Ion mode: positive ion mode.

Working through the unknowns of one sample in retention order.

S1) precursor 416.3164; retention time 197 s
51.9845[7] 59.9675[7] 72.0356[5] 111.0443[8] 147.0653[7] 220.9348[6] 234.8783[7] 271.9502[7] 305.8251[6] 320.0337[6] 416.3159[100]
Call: Ion formula probably C26H42NO3+.

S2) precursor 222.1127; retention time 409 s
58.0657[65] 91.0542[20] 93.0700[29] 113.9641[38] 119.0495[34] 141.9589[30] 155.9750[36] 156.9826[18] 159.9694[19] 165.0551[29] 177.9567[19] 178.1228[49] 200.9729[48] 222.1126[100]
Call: Ion formula probably C12H16NO3+. (p = 0.59).
Assigned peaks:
58.0657 C3H8N+
91.0542 C7H7+
93.0700 C7H9+
119.0495 C8H7O+
165.0551 C9H9O3+ (loss of C3H7N)
178.1228 C11H16NO+ (loss of CO2)
222.1126 precursor

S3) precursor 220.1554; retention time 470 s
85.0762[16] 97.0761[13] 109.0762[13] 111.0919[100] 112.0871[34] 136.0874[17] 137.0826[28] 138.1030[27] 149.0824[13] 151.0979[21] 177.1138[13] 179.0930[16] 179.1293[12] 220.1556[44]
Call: Ion formula probably C11H18N5+. Another ion of the same compound would help confirm this. (p = 0.79).
Assigned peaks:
85.0762 C4H9N2+
97.0761 C5H9N2+
109.0762 C6H9N2+
111.0919 C6H11N2+
112.0871 C5H10N3+
136.0874 C7H10N3+ (loss of C4H8N2)
137.0826 C6H9N4+ (loss of C5H9N)
138.1030 C7H12N3+ (loss of C4H6N2)
149.0824 C7H9N4+ (loss of C4H9N)
151.0979 C7H11N4+ (loss of C4H7N)
179.1293 C9H15N4+ (loss of C2H3N)
220.1556 precursor
